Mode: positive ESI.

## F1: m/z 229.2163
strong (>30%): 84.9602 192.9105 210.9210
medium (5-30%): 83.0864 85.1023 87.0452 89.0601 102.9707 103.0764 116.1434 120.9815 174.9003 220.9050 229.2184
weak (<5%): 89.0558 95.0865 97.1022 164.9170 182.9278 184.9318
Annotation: C14H29O2+; most likely C14H28O2 as [M+H]+. No structure assigned. Much of the strong signal is not assigned to this ion. It comes off at 11.5 min.

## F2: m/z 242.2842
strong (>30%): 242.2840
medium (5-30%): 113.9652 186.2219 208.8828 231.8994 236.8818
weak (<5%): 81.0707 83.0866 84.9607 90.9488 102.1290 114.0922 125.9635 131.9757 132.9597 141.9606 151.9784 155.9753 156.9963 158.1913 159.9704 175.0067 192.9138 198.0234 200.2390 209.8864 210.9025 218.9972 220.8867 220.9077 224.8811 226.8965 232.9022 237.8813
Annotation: Best ion formula, uncertain: C16H36N+. It comes off at 11.5 min.

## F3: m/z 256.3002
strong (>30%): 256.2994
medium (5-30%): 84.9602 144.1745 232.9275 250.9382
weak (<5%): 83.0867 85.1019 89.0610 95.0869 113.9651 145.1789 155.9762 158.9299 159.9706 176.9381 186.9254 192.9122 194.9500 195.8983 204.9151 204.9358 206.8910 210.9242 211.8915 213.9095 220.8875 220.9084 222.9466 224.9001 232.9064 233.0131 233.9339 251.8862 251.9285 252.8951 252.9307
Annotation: Reads as inorganic or metal-containing ion. Estimated probability 0.80. It comes off at 11.1 min.

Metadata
Instrument: Q Exactive
Preparation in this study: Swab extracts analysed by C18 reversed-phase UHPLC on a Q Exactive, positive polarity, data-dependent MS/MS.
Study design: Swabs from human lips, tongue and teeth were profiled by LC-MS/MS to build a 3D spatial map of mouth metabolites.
Run type: standard
Method: C18 RP-UHPLC, Q Exactive, positive mode
Project: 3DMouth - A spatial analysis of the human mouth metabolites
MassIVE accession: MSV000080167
